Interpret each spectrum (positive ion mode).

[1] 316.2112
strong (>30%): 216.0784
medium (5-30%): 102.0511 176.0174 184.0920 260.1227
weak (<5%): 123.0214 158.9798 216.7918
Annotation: The ion is C16H30NO5+. This scan alone may not settle the call. Some main peaks are unassigned, so the spectrum may be mixed. Retention time: 296 s.

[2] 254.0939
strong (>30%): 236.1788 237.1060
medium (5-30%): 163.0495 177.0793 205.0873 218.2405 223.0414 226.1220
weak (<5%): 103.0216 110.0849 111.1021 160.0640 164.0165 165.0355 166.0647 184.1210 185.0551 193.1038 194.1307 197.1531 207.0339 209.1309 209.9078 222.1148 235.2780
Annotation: The ion is C13H17ClNO2+. This scan alone may not settle the call. Some main peaks are unassigned, so the spectrum may be mixed. Retention time: 316 s.

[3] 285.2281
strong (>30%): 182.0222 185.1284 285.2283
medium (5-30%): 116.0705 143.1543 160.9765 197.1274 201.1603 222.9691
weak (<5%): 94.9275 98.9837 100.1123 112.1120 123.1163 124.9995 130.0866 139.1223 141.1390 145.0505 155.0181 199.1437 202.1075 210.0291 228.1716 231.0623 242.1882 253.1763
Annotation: Low-mass fragments fit 143.1543 C8H19N2+, 116.0705 C5H10NO2+. Retention time: 304 s.

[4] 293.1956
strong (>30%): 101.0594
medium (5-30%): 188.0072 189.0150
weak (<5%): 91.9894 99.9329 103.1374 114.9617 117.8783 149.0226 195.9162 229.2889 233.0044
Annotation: Likely formula C14H28O6 ([M+H]+, ion C14H29O6+). This scan alone may not settle the call. Retention time: 317 s.

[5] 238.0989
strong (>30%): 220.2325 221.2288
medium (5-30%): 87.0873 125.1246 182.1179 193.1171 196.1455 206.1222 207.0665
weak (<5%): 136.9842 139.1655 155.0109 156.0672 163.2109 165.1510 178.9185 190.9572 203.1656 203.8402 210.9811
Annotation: The ion is C13H17ClNO+. This scan alone may not settle the call. Some main peaks are unassigned, so the spectrum may be mixed. Retention time: 294 s.

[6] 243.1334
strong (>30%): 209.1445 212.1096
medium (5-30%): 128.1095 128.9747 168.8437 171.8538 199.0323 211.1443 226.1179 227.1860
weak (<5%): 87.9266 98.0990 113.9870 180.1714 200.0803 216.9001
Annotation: Best ion formula, uncertain: C11H19N2O4+. This scan alone may not settle the call. Some main peaks are unassigned, so the spectrum may be mixed. Retention time: 312 s.

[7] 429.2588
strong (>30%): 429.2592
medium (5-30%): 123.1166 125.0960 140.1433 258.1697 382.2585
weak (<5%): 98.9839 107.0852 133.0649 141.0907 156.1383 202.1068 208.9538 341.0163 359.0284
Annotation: Low-mass fragments fit 140.1433 C9H18N+, 123.1166 C9H15+, 107.0852 C8H11+. Formula candidates: C21H37N2O7+ (score 0.27, explains 83%). Retention time: 301 s.

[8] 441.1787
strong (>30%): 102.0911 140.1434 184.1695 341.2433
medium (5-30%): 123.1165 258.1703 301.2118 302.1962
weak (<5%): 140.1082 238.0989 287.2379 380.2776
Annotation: Low-mass fragments fit 140.1434 C9H18N+, 123.1165 C9H15+. Retention time: 283 s.

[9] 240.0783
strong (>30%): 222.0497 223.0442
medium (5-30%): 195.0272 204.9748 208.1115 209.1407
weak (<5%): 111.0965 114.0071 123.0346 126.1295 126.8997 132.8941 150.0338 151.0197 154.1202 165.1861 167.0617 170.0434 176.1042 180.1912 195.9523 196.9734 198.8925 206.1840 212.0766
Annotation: The ion is C12H15ClNO2+. This scan alone may not settle the call. Some main peaks are unassigned, so the spectrum may be mixed. Retention time: 317 s.

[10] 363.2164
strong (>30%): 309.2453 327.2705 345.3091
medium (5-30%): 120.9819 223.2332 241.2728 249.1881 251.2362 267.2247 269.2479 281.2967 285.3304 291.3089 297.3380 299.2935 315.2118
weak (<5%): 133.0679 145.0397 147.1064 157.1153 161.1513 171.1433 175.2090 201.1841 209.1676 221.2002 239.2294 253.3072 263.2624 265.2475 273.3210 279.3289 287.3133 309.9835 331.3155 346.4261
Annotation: The ion is C21H31O5+. This scan alone may not settle the call. Some main peaks are unassigned, so the spectrum may be mixed. Retention time: 314 s.

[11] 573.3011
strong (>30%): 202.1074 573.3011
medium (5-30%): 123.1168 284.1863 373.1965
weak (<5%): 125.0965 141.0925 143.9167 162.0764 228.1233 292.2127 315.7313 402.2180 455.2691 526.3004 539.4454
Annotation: Low-mass fragments fit 123.1168 C9H15+. Formula candidates: C27H45N2O11+ (score 0.71, explains 84%). Retention time: 305 s.

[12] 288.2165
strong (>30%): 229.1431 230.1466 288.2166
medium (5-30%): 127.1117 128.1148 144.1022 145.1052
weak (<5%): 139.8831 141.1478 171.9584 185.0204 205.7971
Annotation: Precursor loses C3H9N to 229.1431. Fragments: 229.1431 C12H21O4+, 127.1117 C8H15O+. The ion is C15H30NO4+. Retention time: 281 s.

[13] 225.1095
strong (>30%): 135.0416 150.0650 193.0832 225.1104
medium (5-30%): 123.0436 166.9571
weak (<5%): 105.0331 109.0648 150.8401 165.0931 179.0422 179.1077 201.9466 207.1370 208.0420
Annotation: Precursor loses CH4O to 193.0832. Formula candidates: C10H18NaO4+ (score 0.09, explains 66%). Retention time: 318 s.

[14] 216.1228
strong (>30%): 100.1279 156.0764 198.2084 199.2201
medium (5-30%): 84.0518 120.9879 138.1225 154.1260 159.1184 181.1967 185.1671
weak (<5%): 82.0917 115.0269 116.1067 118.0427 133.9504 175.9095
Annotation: The ion is C10H18NO4+. This scan alone may not settle the call. Some main peaks are unassigned, so the spectrum may be mixed. Retention time: 300 s.

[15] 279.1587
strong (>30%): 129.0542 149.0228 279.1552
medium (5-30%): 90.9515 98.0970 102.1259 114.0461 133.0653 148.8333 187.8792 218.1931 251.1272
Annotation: Precursor loses C2H4 to 251.1272. Assigned ions: 149.0228 C8H5O3+, 129.0542 C6H9O3+. Likely formula C16H22O4 ([M+H]+, ion C16H23O4+). Retention time: 282 s.
Possible structures for C16H22O4 [M+H]+ (probability): Octyl hydrogen phthalate, CCCCCCCCOC(=O)c1ccccc1C(=O)O, p=0.17; MEHP, CCCCC(CC)COC(=O)c1ccccc1C(=O)O, p=0.04; Diisobutyl phthalate, CC(C)COC(=O)c1ccccc1C(=O)OCC(C)C, p=0.03; something else, p=0.76

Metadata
Sample origin: Papio anubis
Mass spectrometer: LTQ Orbitrap Velos (Thermo Scientific)
Study design: Study of how moderate maternal nutrient restriction causing intrauterine growth restriction affects fetal baboon cardiac tissue. Lipidomics of fetal heart tissue was done, with fetuses from control-fed or 70% diet-restricted mothers.
Preparation in this study: Lipid extraction from fetal left ventricle tissue; nanoACQUITY UPLC HSS T3 reverse-phase column, positive ESI, LTQ Orbitrap Velos, m/z 200-2000.
Material: fetal cardiac tissue
Dataset: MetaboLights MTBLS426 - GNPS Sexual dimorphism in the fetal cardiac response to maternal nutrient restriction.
Keywords: Papio anubis
